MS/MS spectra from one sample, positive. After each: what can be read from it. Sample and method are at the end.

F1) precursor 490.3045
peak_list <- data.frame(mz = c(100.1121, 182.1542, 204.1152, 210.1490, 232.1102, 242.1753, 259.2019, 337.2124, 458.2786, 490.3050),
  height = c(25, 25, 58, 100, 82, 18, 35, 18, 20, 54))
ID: Precursor loses CH4O to 458.2786. By mass alone: 100.1121 C6H14N+. Ranked ion formulas (unconfirmed): C24H45ClN3O5+ (100% of fragment height). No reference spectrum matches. Elutes at 7.3 min.

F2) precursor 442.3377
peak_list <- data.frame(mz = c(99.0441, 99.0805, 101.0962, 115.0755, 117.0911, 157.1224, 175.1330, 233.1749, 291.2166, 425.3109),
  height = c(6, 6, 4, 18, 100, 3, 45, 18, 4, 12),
  ion = c("C5H7O2+", "C6H11O+", "C6H13O+", "C6H11O2+", "C6H13O2+", NA, "C9H19O3+", "C12H25O4+", NA, "C21H45O8+ (loss of NH3)"))
ID: Likely PPG (7), CC(O)COC(C)COC(C)COC(C)COC(C)COC(C)COC(C)CO (C21H44O8, [M+NH4]+). Likely class: Organooxygen compounds. Elutes at 7.3 min.
Structure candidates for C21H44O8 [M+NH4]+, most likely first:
- PPG (7), CC(O)COC(C)COC(C)COC(C)COC(C)COC(C)COC(C)CO (76%)
- CC(O)COCC(C)OCC(C)OCC(C)OCC(C)OCC(C)OCC(C)O (4%)
- something else (20%)

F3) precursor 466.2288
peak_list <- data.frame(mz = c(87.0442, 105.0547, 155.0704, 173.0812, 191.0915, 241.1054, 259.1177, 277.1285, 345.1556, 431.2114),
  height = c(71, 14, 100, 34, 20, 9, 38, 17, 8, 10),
  ion = c("C4H7O2+", "C4H9O3+", "C8H11O3+", "C8H13O4+", "C8H15O5+", NA, "C12H19O6+", "C12H21O7+", "C16H25O8+", NA))
ID: Likely CC(O)CC(=O)OC(C)CC(=O)OC(C)CC(=O)OC(C)CC(=O)OC(C)CC(=O)O (C20H32O11, [M+NH4]+). Likely class: Carboxylic acids and derivatives. Elutes at 7.3 min.
Structure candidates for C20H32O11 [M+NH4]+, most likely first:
- CC(O)CC(=O)OC(C)CC(=O)OC(C)CC(=O)OC(C)CC(=O)OC(C)CC(=O)O (71%)
- something else (29%)

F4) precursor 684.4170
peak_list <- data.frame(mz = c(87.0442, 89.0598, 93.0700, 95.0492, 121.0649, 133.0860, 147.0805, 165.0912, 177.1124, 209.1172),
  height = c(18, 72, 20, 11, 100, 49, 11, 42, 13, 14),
  ion = c("C4H7O2+", "C4H9O2+", "C7H9+", "C6H7O+", "C8H9O+", "C6H13O3+", "C10H11O+", "C10H13O2+", "C8H17O4+", "C12H17O3+"))
ID: Tentatively OCCOCCOCCOCCOCCOCCOCCOCCOCCOCCOCCOCCOCCOc1ccccc1 (C32H58O14, [M+NH4]+). Likely class: Phenol ethers. Elutes at 7.4 min.
Structure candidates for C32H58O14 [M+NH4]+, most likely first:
- OCCOCCOCCOCCOCCOCCOCCOCCOCCOCCOCCOCCOCCOc1ccccc1 (59%)
- something else (41%)

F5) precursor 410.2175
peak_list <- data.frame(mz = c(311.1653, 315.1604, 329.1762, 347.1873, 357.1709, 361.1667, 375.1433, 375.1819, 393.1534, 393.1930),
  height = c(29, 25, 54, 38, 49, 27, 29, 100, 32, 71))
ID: Likely formula C21H28O7 ([M+NH4]+, ion C21H32NO7+). Elutes at 7.3 min.

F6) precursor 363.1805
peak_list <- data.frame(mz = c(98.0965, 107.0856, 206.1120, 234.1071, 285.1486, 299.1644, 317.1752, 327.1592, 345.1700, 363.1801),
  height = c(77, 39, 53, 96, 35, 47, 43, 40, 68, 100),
  ion = c(NA, "C8H11+", NA, NA, "C18H21O3+ (loss of C2H6O3)", "C19H23O3+ (loss of CH2O2 + H2O)", "C19H25O4+ (loss of CH2O2)", "C20H23O4+ (loss of 2 H2O)", "C20H25O5+ (loss of H2O)", "C20H27O6+ (precursor)"))
ID: Likely formula C20H26O6 ([M+H]+, ion C20H27O6+). Elutes at 7.4 min.

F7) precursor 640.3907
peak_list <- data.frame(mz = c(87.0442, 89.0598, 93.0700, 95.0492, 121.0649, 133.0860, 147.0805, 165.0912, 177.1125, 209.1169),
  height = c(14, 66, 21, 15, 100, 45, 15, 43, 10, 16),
  ion = c("C4H7O2+", "C4H9O2+ from *CCOCCO", "C7H9+", "C6H7O+ from *Oc1ccccc1", "C8H9O+ from *CCOc1ccccc1", "C6H13O3+ from *CCOCCOCCO", "C10H11O+", "C10H13O2+ from *CCOCCOc1ccccc1", "C8H17O4+ from *CCOCCOCCOCCO", "C12H17O3+ from *CCOCCOCCOc1ccccc1"))
ID: Likely OCCOCCOCCOCCOCCOCCOCCOCCOCCOCCOCCOCCOc1ccccc1 (C30H54O13, [M+NH4]+). Likely class: Phenol ethers. Elutes at 7.3 min.
Structure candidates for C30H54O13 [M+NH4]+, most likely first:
- OCCOCCOCCOCCOCCOCCOCCOCCOCCOCCOCCOCCOc1ccccc1 (72%)
- something else (28%)

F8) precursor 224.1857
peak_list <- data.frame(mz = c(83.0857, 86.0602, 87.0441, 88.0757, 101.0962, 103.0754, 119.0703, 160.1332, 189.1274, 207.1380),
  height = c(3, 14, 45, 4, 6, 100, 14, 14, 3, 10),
  ion = c(NA, NA, "C4H7O2+", NA, "C6H13O+", "C5H11O2+", "C5H11O3+", "C8H18NO2+ (loss of C2H8O2)", NA, NA))
ID: Likely formula C10H22O4 ([M+NH4]+, ion C10H26NO4+). Elutes at 7.4 min.
Structure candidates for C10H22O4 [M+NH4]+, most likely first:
- 1-[2-(2,2-dimethoxyethoxy)ethoxy]butane, CCCCOCCOCC(OC)OC (19%)
- something else (81%)

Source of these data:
Source given for the study: environmental samples
Instrument: Q Exactive
Preparation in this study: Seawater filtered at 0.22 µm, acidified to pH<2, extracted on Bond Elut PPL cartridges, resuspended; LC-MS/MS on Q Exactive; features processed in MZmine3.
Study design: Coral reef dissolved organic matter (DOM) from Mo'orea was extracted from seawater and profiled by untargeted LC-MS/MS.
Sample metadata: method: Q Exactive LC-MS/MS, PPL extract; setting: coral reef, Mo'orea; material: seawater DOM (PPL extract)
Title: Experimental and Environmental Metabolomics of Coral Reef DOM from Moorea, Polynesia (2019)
